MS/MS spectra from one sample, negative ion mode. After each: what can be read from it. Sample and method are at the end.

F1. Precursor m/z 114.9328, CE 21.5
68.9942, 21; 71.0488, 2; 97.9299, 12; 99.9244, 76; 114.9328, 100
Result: Likely inorganic or metal-containing ion. A better scan would help confirm this. It comes off at 12.4 min.

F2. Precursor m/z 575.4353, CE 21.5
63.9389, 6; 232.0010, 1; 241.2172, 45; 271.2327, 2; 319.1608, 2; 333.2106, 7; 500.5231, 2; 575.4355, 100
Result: Tentative formulas, best first: C34H60N2O3P- (55% of fragment height); C32H63O6S- (62% of fragment height). It comes off at 12.4 min.

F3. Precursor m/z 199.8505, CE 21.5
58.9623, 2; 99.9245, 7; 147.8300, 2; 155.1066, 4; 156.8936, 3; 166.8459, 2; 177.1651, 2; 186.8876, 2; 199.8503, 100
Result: Likely inorganic or metal-containing ion. A better scan would help confirm this. It comes off at 12.4 min.

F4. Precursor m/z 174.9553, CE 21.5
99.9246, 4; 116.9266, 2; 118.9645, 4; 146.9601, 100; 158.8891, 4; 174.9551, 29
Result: Likely inorganic or metal-containing ion. A better scan would help confirm this. It comes off at 12.4 min.

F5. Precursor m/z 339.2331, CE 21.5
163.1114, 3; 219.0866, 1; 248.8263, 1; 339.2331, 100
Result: Ion formula probably C23H31O2-. It comes off at 12.5 min.

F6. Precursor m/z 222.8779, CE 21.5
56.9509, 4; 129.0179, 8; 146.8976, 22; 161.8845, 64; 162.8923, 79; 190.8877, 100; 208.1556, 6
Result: Likely inorganic or metal-containing ion. It comes off at 12.5 min.

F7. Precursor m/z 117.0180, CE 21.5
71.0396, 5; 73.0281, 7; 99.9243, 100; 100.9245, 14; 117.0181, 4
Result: Likely inorganic or metal-containing ion. The spectrum may be mixed. It comes off at 12.5 min.

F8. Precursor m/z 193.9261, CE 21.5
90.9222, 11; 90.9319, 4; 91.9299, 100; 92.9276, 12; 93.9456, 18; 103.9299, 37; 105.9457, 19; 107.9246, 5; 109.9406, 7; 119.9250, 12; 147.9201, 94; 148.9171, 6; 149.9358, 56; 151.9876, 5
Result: Likely inorganic or metal-containing ion. It comes off at 12.5 min.

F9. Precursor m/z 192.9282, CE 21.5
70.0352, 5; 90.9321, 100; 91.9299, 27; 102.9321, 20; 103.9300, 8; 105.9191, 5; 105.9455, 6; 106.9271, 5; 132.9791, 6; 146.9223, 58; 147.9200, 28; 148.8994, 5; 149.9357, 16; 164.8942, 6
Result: Likely inorganic or metal-containing ion. It comes off at 12.5 min.

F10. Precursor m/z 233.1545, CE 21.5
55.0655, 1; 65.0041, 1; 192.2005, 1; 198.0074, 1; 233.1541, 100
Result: Ion formula probably C15H21O2-. A better scan would help confirm this. It comes off at 12.5 min.

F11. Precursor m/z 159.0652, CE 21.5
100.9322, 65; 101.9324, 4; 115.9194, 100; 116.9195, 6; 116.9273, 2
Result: Likely inorganic or metal-containing ion. The spectrum may be mixed. It comes off at 12.5 min.

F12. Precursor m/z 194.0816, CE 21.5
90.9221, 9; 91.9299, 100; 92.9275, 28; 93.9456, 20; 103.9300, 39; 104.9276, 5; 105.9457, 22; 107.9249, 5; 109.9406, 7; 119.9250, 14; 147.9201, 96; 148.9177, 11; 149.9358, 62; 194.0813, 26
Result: Likely inorganic or metal-containing ion. The spectrum may be mixed. It comes off at 12.5 min.

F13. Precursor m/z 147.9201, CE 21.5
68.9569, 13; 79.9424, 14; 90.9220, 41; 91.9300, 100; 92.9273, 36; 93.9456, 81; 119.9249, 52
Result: Likely inorganic or metal-containing ion. It comes off at 12.5 min.

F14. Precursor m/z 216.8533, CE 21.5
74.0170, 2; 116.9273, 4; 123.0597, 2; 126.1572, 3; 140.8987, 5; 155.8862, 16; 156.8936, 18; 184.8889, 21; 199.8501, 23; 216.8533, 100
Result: Likely inorganic or metal-containing ion. It comes off at 12.5 min.

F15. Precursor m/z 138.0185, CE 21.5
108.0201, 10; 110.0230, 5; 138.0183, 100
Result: Likely inorganic or metal-containing ion. A better scan would help confirm this. It comes off at 12.5 min.

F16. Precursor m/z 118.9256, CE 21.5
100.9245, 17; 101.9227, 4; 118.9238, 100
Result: Likely inorganic or metal-containing ion. A better scan would help confirm this. The spectrum may be mixed. It comes off at 12.5 min.

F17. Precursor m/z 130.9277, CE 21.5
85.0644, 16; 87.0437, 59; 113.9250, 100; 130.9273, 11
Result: Likely inorganic or metal-containing ion. A better scan would help confirm this. The spectrum may be mixed. It comes off at 12.5 min.

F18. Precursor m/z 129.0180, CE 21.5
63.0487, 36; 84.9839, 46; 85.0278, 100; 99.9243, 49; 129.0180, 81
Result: Likely inorganic or metal-containing ion. A better scan would help confirm this. The spectrum may be mixed. It comes off at 12.5 min.

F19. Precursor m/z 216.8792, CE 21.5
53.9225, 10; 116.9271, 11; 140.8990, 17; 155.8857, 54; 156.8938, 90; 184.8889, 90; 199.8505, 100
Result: Likely inorganic or metal-containing ion. The spectrum may be mixed. It comes off at 12.5 min.

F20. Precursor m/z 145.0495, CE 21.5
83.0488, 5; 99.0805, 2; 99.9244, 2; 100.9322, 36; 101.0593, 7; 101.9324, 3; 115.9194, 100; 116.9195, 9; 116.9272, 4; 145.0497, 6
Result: Likely inorganic or metal-containing ion. The spectrum may be mixed. It comes off at 12.5 min.

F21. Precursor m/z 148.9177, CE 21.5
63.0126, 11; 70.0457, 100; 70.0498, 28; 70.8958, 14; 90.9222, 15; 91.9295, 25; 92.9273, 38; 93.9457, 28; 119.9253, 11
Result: Likely inorganic or metal-containing ion. A better scan would help confirm this. It comes off at 12.5 min.

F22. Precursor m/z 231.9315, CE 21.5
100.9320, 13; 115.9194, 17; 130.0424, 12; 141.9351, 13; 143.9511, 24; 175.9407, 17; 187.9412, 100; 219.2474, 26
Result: Likely inorganic or metal-containing ion. A better scan would help confirm this. It comes off at 12.5 min.

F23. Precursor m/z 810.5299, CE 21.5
71.0372, 2; 71.0424, 3; 71.0458, 2; 90.0615, 3; 112.9843, 9; 279.2332, 100 "C18H31O2-"; 530.2922, 2; 548.2982, 5 "C26H47NO9P-"; 764.4847, 3; 810.5292, 54 "C44H77NO10P- precursor"
Result: Probably PS 38:4, C44H78NO10P, as [M-H]-. It comes off at 12.5 min.

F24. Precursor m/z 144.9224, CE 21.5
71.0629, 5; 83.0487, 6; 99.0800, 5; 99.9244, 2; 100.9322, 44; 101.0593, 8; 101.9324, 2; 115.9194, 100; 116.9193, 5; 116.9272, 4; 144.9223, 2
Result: Likely inorganic or metal-containing ion. It comes off at 12.5 min.

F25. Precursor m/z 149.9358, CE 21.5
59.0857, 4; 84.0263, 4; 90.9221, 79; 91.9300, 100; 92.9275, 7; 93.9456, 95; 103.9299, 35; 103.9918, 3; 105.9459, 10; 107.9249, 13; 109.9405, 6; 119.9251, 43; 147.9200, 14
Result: Likely inorganic or metal-containing ion. It comes off at 12.5 min.

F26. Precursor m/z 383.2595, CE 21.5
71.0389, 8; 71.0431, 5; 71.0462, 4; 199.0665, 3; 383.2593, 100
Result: Composition C25H35O3-; not identified further. A better scan would help confirm this. It comes off at 12.6 min.

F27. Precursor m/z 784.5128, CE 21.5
111.9667, 3; 178.7911, 2; 193.9281, 3; 255.2331, 32 "C16H31O2-"; 277.2173, 97 "C18H29O2-"; 279.2325, 6 "C18H31O2-"; 524.3014, 4; 738.4655, 4; 784.5125, 100 "C42H75NO10P- precursor"
Result: Probably PS 36:3, C42H76NO10P, as [M-H]-. It comes off at 12.6 min.

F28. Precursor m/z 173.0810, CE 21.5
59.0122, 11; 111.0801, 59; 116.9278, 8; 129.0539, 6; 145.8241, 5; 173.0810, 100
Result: Likely inorganic or metal-containing ion. A better scan would help confirm this. It comes off at 12.6 min.

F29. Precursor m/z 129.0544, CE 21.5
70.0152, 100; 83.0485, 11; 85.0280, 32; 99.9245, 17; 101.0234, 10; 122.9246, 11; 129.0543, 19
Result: No annotation. The spectrum may be mixed. It comes off at 12.6 min.

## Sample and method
Organism or sample type: Solanum lycopersicum
Mass spectrometer: Thermo Q Exactive Plus Orbitrap
Sample: strain: Moneymaker; method: C30 reversed phase, negative mode; extract: isopropanol/chloroform/methanol lipid extraction; material: roots; treatment: control (no waterlogging)
Dataset: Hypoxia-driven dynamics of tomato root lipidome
